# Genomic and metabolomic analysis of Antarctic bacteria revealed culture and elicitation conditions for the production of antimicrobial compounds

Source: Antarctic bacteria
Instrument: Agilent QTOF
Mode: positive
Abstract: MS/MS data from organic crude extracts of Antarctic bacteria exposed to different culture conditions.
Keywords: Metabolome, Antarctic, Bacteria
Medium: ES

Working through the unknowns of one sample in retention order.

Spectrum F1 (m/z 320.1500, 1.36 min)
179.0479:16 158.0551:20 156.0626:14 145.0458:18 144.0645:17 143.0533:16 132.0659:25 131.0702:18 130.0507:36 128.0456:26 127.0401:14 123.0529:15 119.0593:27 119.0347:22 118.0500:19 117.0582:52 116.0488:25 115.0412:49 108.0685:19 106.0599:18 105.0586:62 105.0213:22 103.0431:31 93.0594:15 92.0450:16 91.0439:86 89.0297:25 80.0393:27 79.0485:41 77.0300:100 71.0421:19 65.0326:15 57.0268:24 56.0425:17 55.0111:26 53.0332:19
The ion is C17H22NO5+. This scan alone may not settle the call. Much of the strong signal is not assigned to this ion.

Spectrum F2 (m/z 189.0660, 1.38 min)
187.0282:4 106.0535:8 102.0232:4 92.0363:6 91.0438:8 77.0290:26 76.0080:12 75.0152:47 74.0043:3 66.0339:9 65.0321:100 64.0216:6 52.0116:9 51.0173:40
The ion is C10H9N2O2+. This scan alone may not settle the call. Much of the strong signal is not assigned to this ion.

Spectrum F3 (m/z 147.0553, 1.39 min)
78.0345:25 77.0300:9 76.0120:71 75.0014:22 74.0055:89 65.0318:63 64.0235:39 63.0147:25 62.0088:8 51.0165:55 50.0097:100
The ion is C8H7N2O+. This scan alone may not settle the call. Much of the strong signal is not assigned to this ion.

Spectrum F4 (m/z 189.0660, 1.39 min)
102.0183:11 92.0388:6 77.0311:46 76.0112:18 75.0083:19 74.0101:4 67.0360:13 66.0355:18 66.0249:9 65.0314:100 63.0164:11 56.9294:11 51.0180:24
The ion is C10H9N2O2+. This scan alone may not settle the call. Much of the strong signal is not assigned to this ion.

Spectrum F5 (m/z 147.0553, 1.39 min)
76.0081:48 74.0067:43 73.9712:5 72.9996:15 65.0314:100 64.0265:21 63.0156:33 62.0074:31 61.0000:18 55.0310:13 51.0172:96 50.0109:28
The ion is C8H7N2O+. This scan alone may not settle the call. Much of the strong signal is not assigned to this ion.

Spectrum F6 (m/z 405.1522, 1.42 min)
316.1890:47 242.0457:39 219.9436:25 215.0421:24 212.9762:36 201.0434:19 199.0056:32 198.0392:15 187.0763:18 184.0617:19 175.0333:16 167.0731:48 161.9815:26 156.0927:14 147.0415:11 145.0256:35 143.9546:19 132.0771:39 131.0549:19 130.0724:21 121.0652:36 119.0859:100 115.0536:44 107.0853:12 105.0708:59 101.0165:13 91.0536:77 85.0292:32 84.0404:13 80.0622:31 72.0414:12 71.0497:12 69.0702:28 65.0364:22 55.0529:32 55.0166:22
Best ion formula, uncertain: C21H25O8+.
Fragment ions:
m/z 187.0763 C12H11O2+
m/z 121.0652 C8H9O+
m/z 119.0859 C9H11+
m/z 115.0536 C9H7+
m/z 107.0853 C8H11+
m/z 105.0708 C8H9+
m/z 91.0536 C7H7+
m/z 85.0292 C4H5O2+
m/z 71.0497 C4H7O+
m/z 69.0702 C5H9+
m/z 55.0529 C4H7+
m/z 55.0166 C3H3O+

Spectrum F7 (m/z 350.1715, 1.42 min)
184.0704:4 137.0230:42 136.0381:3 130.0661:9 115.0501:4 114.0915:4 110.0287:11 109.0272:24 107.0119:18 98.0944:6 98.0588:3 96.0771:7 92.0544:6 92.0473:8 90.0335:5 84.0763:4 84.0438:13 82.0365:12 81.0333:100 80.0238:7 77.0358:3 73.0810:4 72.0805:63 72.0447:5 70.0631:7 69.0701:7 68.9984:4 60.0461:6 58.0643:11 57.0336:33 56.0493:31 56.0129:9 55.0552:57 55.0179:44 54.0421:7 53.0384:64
Low-mass fragments fit 72.0805 C4H10N+, 72.0447 C3H6NO+, 69.0701 C5H9+, 58.0643 C3H8N+, 57.0336 C3H5O+, 56.0493 C3H6N+, 56.0129 C2H2NO+, 55.0552 C4H7+, 55.0179 C3H3O+. Tentative formulas, best first: C15H29NO6P+ (score 0.22, explains 94%); C22H24NO3+ (score 0.13, explains 90%). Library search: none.

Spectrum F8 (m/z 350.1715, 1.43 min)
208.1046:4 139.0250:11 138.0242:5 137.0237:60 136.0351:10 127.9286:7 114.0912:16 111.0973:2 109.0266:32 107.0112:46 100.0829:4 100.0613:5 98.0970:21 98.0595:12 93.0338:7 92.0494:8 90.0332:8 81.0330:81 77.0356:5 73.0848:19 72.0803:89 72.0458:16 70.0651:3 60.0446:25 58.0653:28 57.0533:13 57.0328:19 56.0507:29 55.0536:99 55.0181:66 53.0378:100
Low-mass fragments fit 98.0970 C6H12N+, 92.0494 C6H6N+, 72.0803 C4H10N+, 72.0458 C3H6NO+, 60.0446 C2H6NO+, 58.0653 C3H8N+, 57.0328 C3H5O+, 56.0507 C3H6N+, 55.0536 C4H7+, 55.0181 C3H3O+. Tentative formulas, best first: C22H24NO3+ (score 0.14, explains 90%). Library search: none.

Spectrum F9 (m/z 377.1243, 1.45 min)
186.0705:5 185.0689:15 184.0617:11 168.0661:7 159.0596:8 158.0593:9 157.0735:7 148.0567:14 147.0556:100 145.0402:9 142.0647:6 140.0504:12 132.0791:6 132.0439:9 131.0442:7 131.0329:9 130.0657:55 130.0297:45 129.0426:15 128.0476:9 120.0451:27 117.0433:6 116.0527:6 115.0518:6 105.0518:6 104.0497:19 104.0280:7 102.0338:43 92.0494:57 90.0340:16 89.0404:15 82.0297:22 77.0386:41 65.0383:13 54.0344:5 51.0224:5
Low-mass fragments fit 142.0647 C10H8N+, 104.0497 C7H6N+, 102.0338 C7H4N+, 92.0494 C6H6N+, 90.0340 C6H4N+, 82.0297 C4H4NO+, 77.0386 C6H5+, 54.0344 C3H4N+. No confident formula. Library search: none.

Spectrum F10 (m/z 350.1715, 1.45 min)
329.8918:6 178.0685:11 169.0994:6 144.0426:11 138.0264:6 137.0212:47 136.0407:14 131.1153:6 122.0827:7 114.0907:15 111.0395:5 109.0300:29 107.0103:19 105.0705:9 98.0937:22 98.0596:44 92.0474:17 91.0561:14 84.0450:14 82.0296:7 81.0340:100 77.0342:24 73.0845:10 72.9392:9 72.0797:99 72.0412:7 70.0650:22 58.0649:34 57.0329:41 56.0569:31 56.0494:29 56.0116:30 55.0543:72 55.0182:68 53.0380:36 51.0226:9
Low-mass fragments fit 84.0450 C4H6NO+, 82.0296 C4H4NO+, 72.0797 C4H10N+, 70.0650 C4H8N+, 58.0649 C3H8N+, 57.0329 C3H5O+, 56.0494 C3H6N+, 56.0116 C2H2NO+, 55.0543 C4H7+, 55.0182 C3H3O+. No confident formula. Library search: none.

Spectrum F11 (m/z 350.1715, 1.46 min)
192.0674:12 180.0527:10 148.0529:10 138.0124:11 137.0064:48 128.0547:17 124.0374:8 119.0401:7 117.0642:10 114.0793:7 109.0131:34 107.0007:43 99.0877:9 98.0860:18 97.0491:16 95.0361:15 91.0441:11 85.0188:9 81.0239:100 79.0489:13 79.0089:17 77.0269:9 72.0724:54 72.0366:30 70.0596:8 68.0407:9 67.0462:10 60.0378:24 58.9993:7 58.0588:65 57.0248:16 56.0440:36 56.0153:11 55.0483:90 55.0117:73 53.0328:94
Low-mass fragments fit 117.0642 C4H9N2O2+, 97.0491 C3H5N4+. No confident formula. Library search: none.

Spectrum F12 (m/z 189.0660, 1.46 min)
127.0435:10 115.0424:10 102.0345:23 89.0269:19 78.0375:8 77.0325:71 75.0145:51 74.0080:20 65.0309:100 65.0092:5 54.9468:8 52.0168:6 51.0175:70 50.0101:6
The ion is C10H9N2O2+. This scan alone may not settle the call. Much of the strong signal is not assigned to this ion.

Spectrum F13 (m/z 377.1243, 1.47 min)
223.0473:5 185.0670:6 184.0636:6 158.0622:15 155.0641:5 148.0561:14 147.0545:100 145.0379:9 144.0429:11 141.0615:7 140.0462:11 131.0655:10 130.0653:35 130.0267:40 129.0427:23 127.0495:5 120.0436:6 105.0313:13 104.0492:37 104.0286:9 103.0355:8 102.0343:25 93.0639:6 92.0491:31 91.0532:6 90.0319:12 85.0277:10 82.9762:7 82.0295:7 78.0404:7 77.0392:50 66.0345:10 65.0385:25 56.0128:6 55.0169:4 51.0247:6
Low-mass fragments fit 130.0653 C9H8N+, 102.0343 C7H4N+, 82.0295 C4H4NO+, 77.0392 C6H5+, 66.0345 C4H4N+, 65.0385 C5H5+, 56.0128 C2H2NO+. No confident formula. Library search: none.

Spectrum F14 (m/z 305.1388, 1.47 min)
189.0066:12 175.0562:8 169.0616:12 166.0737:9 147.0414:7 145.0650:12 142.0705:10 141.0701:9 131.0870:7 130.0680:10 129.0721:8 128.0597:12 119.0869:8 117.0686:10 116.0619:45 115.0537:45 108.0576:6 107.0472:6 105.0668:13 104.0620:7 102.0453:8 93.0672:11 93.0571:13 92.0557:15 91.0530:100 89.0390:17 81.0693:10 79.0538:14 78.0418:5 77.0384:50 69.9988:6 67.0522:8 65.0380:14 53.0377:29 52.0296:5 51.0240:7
Likely formula C17H20O5 ([M+H]+, ion C17H21O5+).
Fragment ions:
m/z 145.0650 C10H9O+
m/z 141.0701 C11H9+
m/z 117.0686 C9H9+
m/z 115.0537 C9H7+
m/z 107.0472 C7H7O+
m/z 91.0530 C7H7+
m/z 89.0390 C7H5+
m/z 81.0693 C6H9+
m/z 79.0538 C6H7+
m/z 77.0384 C6H5+
m/z 65.0380 C5H5+
m/z 53.0377 C4H5+
m/z 51.0240 C4H3+

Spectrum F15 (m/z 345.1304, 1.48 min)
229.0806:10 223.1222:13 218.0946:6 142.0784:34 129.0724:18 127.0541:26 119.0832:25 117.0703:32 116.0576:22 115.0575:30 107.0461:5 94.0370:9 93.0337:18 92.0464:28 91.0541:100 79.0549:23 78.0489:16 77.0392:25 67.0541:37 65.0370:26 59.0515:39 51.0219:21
Likely formula C17H22O6 ([M+Na]+, ion C17H22NaO6+). This ion alone may not settle the call.
Fragment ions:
m/z 229.0806 C12H14NaO3+
m/z 127.0541 C10H7+
m/z 117.0703 C9H9+
m/z 107.0461 C5H8NaO+
m/z 93.0337 C6H5O+
m/z 91.0541 C7H7+
m/z 79.0549 C6H7+
m/z 77.0392 C6H5+
m/z 67.0541 C5H7+

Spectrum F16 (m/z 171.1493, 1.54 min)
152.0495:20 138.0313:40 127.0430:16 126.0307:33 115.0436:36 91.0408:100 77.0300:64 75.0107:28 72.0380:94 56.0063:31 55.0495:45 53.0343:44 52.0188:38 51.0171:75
Best ion formula, uncertain: C9H19N2O+. This scan alone may not settle the call. Much of the strong signal is not assigned to this ion.
